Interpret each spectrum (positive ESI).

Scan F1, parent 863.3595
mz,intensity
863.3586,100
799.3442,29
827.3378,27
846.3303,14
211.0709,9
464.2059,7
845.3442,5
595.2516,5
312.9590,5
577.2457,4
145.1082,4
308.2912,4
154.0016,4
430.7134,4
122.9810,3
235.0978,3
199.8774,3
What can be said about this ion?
Losses from the precursor: 2 H2O to 827.3378, CH2O2 + H2O to 799.3442. Small ions: 145.1082 C5H13N4O+. Retention time: 314 s.

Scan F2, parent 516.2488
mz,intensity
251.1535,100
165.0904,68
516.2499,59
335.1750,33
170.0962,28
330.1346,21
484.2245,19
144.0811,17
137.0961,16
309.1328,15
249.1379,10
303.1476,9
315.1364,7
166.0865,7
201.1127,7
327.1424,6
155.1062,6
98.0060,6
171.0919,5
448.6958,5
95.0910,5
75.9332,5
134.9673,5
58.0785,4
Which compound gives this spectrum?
Small ions: 171.0919 C11H11N2+, 170.0962 C12H12N+, 166.0865 C9H12NO2+, 155.1062 C9H15O2+, 137.0961 C9H13O+. Retention time: 331 s.

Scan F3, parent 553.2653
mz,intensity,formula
553.2646,100,C29H37N4O7+ precursor
223.1073,68,C11H15N2O3+
267.1121,41,C16H15N2O2+
191.0811,38,C10H11N2O2+
491.2639,23,C28H35N4O4+ (CH2O3 lost)
536.2383,22,C29H34N3O7+ (NH3 lost)
509.2747,17,C28H37N4O5+ (CO2 lost)
206.0807,12,C11H12NO3+
417.1911,11,
438.2376,10,C25H32N3O4+
435.2028,9,C24H27N4O4+
251.1021,9,C12H15N2O4+
213.1019,8,C13H13N2O+
182.0805,7,C9H12NO3+
450.2408,7,
307.1653,6,C16H23N2O4+
321.1229,6,C19H17N2O3+
269.1640,6,C17H21N2O+
437.2281,6,C22H33N2O7+
235.0858,6,C15H11N2O+
180.1019,5,C10H14NO2+
238.1435,5,C13H20NO3+
148.0753,3,C9H10NO+
154.0859,3,C8H12NO2+
464.2555,3,
71.0498,3,C4H7O+
208.1000,3,
Best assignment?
Ion C29H37N4O7+, likely [M+H]+ of C29H36N4O7; structure open. Retention time: 318 s.

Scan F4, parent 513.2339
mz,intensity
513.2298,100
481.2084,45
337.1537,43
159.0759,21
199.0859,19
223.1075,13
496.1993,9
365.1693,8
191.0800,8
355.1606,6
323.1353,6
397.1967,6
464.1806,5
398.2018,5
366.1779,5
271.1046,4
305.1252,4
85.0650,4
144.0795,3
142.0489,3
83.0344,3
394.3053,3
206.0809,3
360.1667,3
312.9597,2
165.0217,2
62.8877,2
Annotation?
Losses from the precursor: CH4O to 481.2084. Small ions: 159.0759 C6H11N2O3+, 85.0650 C5H9O+. Ranked ion formulas (unconfirmed): C26H33N4O7+ (78% of fragment height). Retention time: 324 s.

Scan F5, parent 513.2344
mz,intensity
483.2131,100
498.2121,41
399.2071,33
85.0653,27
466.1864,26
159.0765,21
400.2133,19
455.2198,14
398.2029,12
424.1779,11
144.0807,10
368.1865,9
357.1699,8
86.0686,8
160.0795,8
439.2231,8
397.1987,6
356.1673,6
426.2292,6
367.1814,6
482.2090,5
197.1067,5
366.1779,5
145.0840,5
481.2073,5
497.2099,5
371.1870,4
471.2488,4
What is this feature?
The ion is C26H33N4O7+. A better scan would help confirm this. Retention time: 317 s.

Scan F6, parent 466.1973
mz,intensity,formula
199.0861,100,C12H11N2O+
268.1172,36,C13H18NO5+
296.1123,14,C14H18NO6+
171.0911,7,C11H11N2+
What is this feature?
Best ion formula, uncertain: C25H28N3O6+. Another ion of the same compound would help confirm this. Retention time: 322 s.

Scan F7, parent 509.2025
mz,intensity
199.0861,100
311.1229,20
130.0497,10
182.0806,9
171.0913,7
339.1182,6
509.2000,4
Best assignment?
Best ion formula, uncertain: C25H33O11+. Another ion of the same compound would help confirm this. Much of the strong signal is not assigned to this ion. Retention time: 314 s.

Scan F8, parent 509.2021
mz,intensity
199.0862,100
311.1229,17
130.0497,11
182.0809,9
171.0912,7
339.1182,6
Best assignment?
Small ions: 171.0912 C11H11N2+, 130.0497 C5H8NO3+. Ranked ion formulas (unconfirmed): C26H29N4O7+ (100% of fragment height). Retention time: 312 s.

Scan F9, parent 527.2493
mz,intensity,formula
527.2496,100,C27H35N4O7+ precursor
495.2239,35,C26H31N4O6+ (CH4O lost)
173.0920,14,C7H13N2O3+
398.2037,12,C19H30N2O7+•
467.2281,10,C25H31N4O5+ (C2H4O2 lost)
144.0802,9,C10H10N+
366.1799,8,C21H24N3O3+
199.0865,8,C12H11N2O+
85.0654,7,C5H9O+
156.0659,6,C7H10NO3+
431.6895,6,
251.1019,6,C12H15N2O4+
200.0903,5,C7H12N4O3+•
478.1965,5,C26H28N3O6+ (CH7NO lost)
432.1900,5,C25H26N3O4+ (C2H9NO3 lost)
355.1644,4,C20H23N2O4+
397.2021,4,C25H25N4O+
429.1871,4,
130.0500,3,C5H8NO3+
423.2374,3,
510.2231,3,C27H32N3O7+ (NH3 lost)
205.0964,3,C11H13N2O2+
323.1395,2,C19H19N2O3+
433.6526,2,
414.2167,2,C26H28N3O2+
438.2039,2,
412.9012,2,
81.0244,2,
What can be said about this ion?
Ion C27H35N4O7+, likely [M+H]+ of C27H34N4O7; structure open. Retention time: 318 s.

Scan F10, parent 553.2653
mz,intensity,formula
223.1072,100,C11H15N2O3+
191.0812,60,C10H11N2O2+
553.2646,59,C29H37N4O7+ precursor
491.2643,35,C28H35N4O4+ (CH2O3 lost)
509.2759,22,C28H37N4O5+ (CO2 lost)
206.0805,17,C11H12NO3+
321.1234,13,C19H17N2O3+
417.1909,12,
251.1015,11,C12H15N2O4+
307.1650,11,C16H23N2O4+
213.1019,10,C13H13N2O+
435.2008,9,
269.1646,8,C17H21N2O+
267.1125,7,C16H15N2O2+
180.1008,7,C10H14NO2+
148.0759,5,C9H10NO+
238.1431,5,C13H20NO3+
536.2388,4,C29H34N3O7+ (NH3 lost)
154.0860,4,C8H12NO2+
Identity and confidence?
Ion C29H37N4O7+, likely [M+H]+ of C29H36N4O7; structure open. Retention time: 321 s.

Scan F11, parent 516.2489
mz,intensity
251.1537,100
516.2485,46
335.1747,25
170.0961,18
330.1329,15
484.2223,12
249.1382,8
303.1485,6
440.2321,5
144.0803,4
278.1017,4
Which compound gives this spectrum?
Losses from the precursor: CH4O to 484.2223. Small ions: 170.0961 C12H12N+. Ranked ion formulas (unconfirmed): C30H34N3O5+ (97% of fragment height). Retention time: 328 s.

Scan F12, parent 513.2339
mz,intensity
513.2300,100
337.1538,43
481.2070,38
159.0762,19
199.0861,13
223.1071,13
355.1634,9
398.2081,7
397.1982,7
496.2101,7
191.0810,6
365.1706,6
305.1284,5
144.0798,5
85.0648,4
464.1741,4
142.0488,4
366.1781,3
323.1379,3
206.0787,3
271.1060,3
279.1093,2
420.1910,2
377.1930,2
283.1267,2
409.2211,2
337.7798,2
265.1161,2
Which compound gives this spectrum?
Losses from the precursor: CH4O to 481.2070. Ranked ion formulas (unconfirmed): C26H33N4O7+ (80% of fragment height). If right, neutral C26H32N4O7, [M+H]+. If C26H33N4O7+: peaks explained: 481.2070 C25H29N4O6+, 420.1910 C24H26N3O4+, 365.1706 C18H25N2O6+, 337.1538 C20H21N2O3+, 323.1379 C19H19N2O3+, 305.1284 C19H17N2O2+, 223.1071 C11H15N2O3+, 199.0861 C12H11N2O+, 191.0810 C10H11N2O2+, 159.0762 C6H11N2O3+, 144.0798 C10H10N+, 142.0488 C6H8NO3+, 85.0648 C5H9O+. Retention time: 323 s.

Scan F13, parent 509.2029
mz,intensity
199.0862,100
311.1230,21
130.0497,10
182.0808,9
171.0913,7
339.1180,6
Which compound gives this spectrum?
Small ions: 171.0913 C11H11N2+, 130.0497 C5H8NO3+. Retention time: 316 s.

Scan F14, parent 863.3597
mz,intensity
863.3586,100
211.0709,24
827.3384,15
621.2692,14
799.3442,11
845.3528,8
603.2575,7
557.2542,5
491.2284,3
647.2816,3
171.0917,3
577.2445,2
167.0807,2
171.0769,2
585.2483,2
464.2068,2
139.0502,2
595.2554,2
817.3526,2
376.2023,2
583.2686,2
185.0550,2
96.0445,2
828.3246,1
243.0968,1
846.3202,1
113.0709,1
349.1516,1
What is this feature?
Losses from the precursor: 2 H2O to 827.3384, CH2O2 + H2O to 799.3442. Small ions: 171.0917 C11H11N2+, 139.0502 C6H7N2O2+, 113.0709 C5H9N2O+, 96.0445 C5H6NO+. Retention time: 326 s.

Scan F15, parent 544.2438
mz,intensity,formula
544.2432,100,C31H34N3O6+ precursor
363.1691,50,C22H23N2O3+
365.1855,34,C22H25N2O3+
303.1486,17,C20H19N2O+
500.2510,4,
363.2128,3,
305.1654,3,
321.1587,3,C20H21N2O2+
Annotation?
Ion C31H34N3O6+, likely [M+H]+ of C31H33N3O6; structure open. A better scan would help confirm this. Retention time: 322 s.

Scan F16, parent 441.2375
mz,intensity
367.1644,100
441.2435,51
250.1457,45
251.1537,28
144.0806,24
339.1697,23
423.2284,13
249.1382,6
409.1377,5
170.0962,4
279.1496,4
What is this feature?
Ranked ion formulas (unconfirmed): C25H33N2O5+ (82% of fragment height). If right, neutral C25H32N2O5, [M+H]+. If C25H33N2O5+: assigned ions: 423.2284 C25H31N2O4+, 367.1644 C21H23N2O4+, 339.1697 C20H23N2O3+, 279.1496 C18H19N2O+, 251.1537 C17H19N2+, 249.1382 C17H17N2+, 170.0962 C12H12N+, 144.0806 C10H10N+. Retention time: 329 s.

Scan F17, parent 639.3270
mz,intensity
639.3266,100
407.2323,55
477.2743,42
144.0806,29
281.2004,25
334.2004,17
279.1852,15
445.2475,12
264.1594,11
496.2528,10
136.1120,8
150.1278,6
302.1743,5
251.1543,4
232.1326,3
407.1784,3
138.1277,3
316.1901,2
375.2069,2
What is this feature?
Losses from the precursor: C6H10O5 to 477.2743. Small ions: 150.1278 C10H16N+, 144.0806 C10H10N+, 138.1277 C9H16N+, 136.1120 C9H14N+. Ranked ion formulas (unconfirmed): C35H47N2O9+ (97% of fragment height). Retention time: 327 s.

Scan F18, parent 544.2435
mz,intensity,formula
251.1537,100,C17H19N2+
544.2444,47,C31H34N3O6+ precursor
335.1747,27,C21H23N2O2+
170.0961,22,C12H12N+
358.1275,22,C19H20NO6+
512.2171,17,C30H30N3O5+ (CH4O lost)
468.2252,8,
249.1381,8,C17H17N2+
171.0917,8,C11H11N2+
303.1501,7,
144.0812,6,C10H10N+
306.0982,5,
What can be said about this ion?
Ion C31H34N3O6+, likely [M+H]+ of C31H33N3O6; structure open. Retention time: 329 s.

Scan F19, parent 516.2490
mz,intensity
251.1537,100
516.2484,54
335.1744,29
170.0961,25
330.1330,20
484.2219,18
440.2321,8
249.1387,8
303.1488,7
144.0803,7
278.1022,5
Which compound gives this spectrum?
Losses from the precursor: CH4O to 484.2219. Small ions: 170.0961 C12H12N+, 144.0803 C10H10N+. Ranked ion formulas (unconfirmed): C30H34N3O5+ (95% of fragment height). Retention time: 329 s.

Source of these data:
Organism or sample type: Phyla scaberrima
MS platform: Orbitrap Fusion
Run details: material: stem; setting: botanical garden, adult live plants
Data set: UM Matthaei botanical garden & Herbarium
Tags: Plant peptides
MassIVE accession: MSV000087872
